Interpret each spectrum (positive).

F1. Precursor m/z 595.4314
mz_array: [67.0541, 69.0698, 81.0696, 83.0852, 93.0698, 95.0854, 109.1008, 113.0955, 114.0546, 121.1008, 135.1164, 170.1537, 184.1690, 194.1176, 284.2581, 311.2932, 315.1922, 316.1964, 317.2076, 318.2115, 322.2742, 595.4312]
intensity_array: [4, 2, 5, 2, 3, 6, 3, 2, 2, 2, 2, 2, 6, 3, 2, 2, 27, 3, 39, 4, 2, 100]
label: ["C5H7+", "C5H9+", "C6H9+", "C6H11+", "C7H9+", "C7H11+", "C8H13+", "C7H13O+", null, "C9H13+", "C10H15+", null, null, null, null, "C20H39O2+", "C18H28NaO3+", null, "C18H30NaO3+", null, null, "C36H60NaO5+ precursor"]
Result: Tentative composition C36H60NaO5+. Confidence 0.64. RT = 9.6 min

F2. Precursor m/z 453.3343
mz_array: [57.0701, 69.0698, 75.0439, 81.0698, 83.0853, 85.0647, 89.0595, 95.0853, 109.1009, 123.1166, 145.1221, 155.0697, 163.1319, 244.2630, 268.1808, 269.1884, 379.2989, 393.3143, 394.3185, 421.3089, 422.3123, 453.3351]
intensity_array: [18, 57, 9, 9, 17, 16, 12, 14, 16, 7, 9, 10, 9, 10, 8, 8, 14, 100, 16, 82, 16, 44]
label: ["C4H9+", "C5H9+", "C3H7O2+", "C6H9+", "C6H11+", "C5H9O+", null, "C7H11+", "C8H13+", "C9H15+", "C8H17O2+", "C8H11O3+", "C8H19O3+", null, null, "C19H25O+", "C27H39O+ (C3H6O2 lost)", "C28H41O+ (C2H4O2 lost)", null, "C29H41O2+ (CH4O lost)", null, "C30H45O3+ precursor"]
Result: C30H45O3+; most likely C30H44O3 as [M+H]+. No structure assigned. Confidence 0.84. RT = 9.6 min.
Chance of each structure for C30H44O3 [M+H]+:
  CC(=O)OC1CCC2(C)C(=CC(=O)C3=C2CCC2(C)C3CCC2C(C)C=CC(C)C(C)C)C1, p=0.12
  CC(=O)OC1C=C2C(=CCC3(C)C2CCC3C(C)C=CC(C)C(C)C)C2(C)CCC(=O)CC12, p=0.03
  something else, p=0.85

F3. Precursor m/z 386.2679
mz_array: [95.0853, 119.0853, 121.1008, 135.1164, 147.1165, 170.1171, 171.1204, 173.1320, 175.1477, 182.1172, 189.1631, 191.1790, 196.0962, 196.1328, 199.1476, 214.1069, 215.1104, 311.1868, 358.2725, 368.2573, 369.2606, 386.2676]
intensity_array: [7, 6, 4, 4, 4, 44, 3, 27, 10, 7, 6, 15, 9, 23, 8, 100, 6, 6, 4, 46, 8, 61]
label: ["C7H11+", "C9H11+", null, null, "C11H15+", "C9H16NO2+", null, "C13H17+", "C13H19+", "C10H16NO2+", "C14H21+", "C14H23+", "C10H14NO3+", "C11H18NO2+", "C15H19+", null, null, null, "C23H36NO2+ (CO lost)", "C24H34NO2+ (H2O lost)", null, "C24H36NO3+ precursor"]
Result: C24H36NO3+; most likely C24H35NO3 as [M+H]+. No structure assigned. Confidence 0.92. RT = 10.0 min

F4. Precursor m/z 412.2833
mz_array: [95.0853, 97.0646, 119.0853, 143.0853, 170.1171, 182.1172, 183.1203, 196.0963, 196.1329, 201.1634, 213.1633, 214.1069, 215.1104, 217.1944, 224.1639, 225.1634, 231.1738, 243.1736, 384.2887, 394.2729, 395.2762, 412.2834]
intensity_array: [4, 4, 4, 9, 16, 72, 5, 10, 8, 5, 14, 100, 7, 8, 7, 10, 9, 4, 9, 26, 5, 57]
label: ["C7H11+", null, "C9H11+", "C11H11+", "C9H16NO2+", "C10H16NO2+", null, "C10H14NO3+", "C11H18NO2+", "C15H21+", "C16H21+", null, null, "C16H25+", "C13H22NO2+", "C17H21+", "C16H23O+", "C17H23O+", "C25H38NO2+ (CO lost)", "C26H36NO2+ (H2O lost)", null, "C26H38NO3+ precursor"]
Result: Composition C26H38NO3+; not identified further. Confidence 0.99. RT = 9.7 min

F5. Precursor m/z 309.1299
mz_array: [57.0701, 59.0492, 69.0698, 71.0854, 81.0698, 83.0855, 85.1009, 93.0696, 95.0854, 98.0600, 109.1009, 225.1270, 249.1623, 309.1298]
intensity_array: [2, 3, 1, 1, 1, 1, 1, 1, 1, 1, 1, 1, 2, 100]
label: ["C4H9+", "C3H7O+", "C5H9+", "C5H11+", "C6H9+", "C6H11+", "C6H13+", "C7H9+", "C7H11+", null, "C8H13+", null, null, "C14H22NaO6+ precursor"]
Result: C14H22NaO6+; most likely C14H22O6 as [M+Na]+. No structure assigned. A better scan would help confirm this. Confidence 0.70. RT = 9.7 min

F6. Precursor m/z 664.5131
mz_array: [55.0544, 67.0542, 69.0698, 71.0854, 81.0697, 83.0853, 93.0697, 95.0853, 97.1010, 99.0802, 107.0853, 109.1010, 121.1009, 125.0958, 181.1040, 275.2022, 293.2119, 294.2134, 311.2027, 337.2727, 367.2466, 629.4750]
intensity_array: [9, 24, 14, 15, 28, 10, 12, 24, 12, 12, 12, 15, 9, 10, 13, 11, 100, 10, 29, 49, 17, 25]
label: ["C4H7+", "C5H7+", "C5H9+", "C5H11+", "C6H9+", "C6H11+", "C7H9+", "C7H11+", "C7H13+", "C6H11O+", "C8H11+", "C8H13+", "C9H13+", "C8H13O+", null, null, null, null, null, "C21H37O3+", "C21H35O5+", "C39H65O6+ (H2O + NH3 lost)"]
Result: C39H70NO7+; most likely C39H66O7 as [M+NH4]+. No structure assigned. A better scan would help confirm this. Confidence 0.75. RT = 9.6 min

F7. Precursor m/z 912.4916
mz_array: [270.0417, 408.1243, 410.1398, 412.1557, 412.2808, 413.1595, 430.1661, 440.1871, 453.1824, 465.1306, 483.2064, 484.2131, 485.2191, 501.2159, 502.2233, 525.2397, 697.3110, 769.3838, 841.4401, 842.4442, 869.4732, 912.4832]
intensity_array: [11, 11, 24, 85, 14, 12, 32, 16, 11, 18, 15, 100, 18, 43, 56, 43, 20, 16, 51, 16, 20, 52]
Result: Not annotated. RT = 9.6 min

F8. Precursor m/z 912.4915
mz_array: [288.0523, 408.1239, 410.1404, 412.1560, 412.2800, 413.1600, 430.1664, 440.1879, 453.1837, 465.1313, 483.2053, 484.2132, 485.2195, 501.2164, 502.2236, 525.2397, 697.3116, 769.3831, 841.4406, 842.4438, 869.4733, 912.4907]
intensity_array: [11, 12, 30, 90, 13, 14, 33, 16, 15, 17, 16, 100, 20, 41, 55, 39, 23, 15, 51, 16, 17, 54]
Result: Unassigned. RT = 9.8 min

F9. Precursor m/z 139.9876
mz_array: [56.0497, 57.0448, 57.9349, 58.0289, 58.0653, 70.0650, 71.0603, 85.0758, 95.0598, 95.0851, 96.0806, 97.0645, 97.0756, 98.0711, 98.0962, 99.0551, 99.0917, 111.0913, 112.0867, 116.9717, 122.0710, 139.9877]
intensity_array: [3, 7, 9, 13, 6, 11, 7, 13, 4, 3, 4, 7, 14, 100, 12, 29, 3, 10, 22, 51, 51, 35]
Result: Unknown. RT = 9.6 min

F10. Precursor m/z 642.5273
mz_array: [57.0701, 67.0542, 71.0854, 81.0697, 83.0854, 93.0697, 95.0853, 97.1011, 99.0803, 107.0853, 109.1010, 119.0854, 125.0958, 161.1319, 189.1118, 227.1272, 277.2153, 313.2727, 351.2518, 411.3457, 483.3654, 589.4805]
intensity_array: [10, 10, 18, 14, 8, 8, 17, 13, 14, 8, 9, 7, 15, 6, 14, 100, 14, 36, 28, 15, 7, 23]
label: ["C4H9+", "C5H7+", "C5H11+", "C6H9+", "C6H11+", "C7H9+", "C7H11+", "C7H13+", "C6H11O+", "C8H11+", "C8H13+", "C9H11+", "C8H13O+", "C12H17+", "C9H17O4+", "C12H19O4+", "C18H29O2+", "C19H37O3+", "C21H35O4+", "C25H47O4+", "C28H51O6+", "C37H65O5+ (2 H2O + NH3 lost)"]
Result: C37H72NO7+; most likely C37H68O7 as [M+NH4]+. No structure assigned. Confidence 0.81. RT = 9.6 min

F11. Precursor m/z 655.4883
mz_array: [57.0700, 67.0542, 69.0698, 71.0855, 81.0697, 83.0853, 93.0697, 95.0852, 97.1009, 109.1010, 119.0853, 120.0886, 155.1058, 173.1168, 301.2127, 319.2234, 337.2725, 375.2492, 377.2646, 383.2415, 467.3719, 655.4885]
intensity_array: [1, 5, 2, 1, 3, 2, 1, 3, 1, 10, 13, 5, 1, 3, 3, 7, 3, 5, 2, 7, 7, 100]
label: ["C4H9+", "C5H7+", "C5H9+", "C5H11+", "C6H9+", "C6H11+", "C7H9+", "C7H11+", "C7H13+", "C8H13+", "C9H11+", null, "C9H15O2+", "C9H17O3+", "C18H30NaO2+", "C18H32NaO3+", "C21H37O3+", "C21H36NaO4+", "C21H38NaO4+", "C21H35O6+", "C28H51O5+", "C39H68NaO6+ precursor"]
Result: Tentative composition C39H68NaO6+. RT = 9.9 min

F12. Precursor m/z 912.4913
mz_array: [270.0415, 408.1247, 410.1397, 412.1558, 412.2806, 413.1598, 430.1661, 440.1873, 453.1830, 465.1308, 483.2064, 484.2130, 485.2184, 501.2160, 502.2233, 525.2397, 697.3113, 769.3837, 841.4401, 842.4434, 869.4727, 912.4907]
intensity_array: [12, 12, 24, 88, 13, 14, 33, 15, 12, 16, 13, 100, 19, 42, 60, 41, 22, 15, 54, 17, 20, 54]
label: [null, "C16H24O12+•", "C16H26O12+•", null, "C23H40O6+•", null, null, null, "C33H25O2+", null, "C20H35O13+", null, null, "C20H37O14+", null, "C22H39NO13+•", "C30H51NO17+•", "C38H59NO15+•", null, null, "C44H71NO16+•", "C46H74NO17+ precursor"]
Result: Tentative composition C46H74NO17+. Another ion of the same compound would help confirm this. Confidence 0.53. RT = 9.9 min

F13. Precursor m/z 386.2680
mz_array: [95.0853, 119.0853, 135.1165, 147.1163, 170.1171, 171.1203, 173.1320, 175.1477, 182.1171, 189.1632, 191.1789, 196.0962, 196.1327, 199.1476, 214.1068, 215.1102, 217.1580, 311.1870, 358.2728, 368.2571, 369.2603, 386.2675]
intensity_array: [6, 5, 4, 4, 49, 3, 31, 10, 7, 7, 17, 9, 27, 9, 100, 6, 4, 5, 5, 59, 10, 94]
label: ["C7H11+", "C9H11+", null, null, "C9H16NO2+", null, "C13H17+", "C13H19+", "C10H16NO2+", "C14H21+", "C14H23+", "C10H14NO3+", "C11H18NO2+", "C15H19+", null, null, "C15H21O+", null, "C23H36NO2+ (CO lost)", "C24H34NO2+ (H2O lost)", null, "C24H36NO3+ precursor"]
Result: C24H36NO3+; most likely C24H35NO3 as [M+H]+. No structure assigned. Confidence 0.92. RT = 9.6 min

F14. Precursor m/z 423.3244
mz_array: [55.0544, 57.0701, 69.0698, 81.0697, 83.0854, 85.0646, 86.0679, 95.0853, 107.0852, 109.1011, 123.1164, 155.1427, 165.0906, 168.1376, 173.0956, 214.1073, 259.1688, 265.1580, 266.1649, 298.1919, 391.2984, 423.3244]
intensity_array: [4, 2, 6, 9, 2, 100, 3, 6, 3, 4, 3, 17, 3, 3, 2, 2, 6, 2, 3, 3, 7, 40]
label: ["C4H7+", null, "C5H9+", "C6H9+", null, "C5H9O+", null, "C7H11+", null, null, null, "C10H19O+", null, null, null, null, "C17H23O2+", null, null, null, "C28H39O+ (CH4O lost)", "C29H43O2+ precursor"]
Result: Tentative composition C29H43O2+. Confidence 0.72. RT = 9.7 min

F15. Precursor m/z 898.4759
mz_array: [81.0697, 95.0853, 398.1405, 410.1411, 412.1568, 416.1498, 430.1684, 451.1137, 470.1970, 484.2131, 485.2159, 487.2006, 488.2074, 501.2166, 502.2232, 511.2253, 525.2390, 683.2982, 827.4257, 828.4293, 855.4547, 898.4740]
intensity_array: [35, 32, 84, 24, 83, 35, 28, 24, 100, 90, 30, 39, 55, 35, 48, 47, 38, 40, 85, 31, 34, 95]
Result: Low-mass fragments fit 95.0853 C7H11+, 81.0697 C6H9+. RT = 9.9 min

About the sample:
Organism: Alternaria
MS platform: Q Exactive
This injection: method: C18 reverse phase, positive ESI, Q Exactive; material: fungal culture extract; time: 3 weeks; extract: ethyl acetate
Dataset: Chemical and Genetic Fungal Diversity
Repository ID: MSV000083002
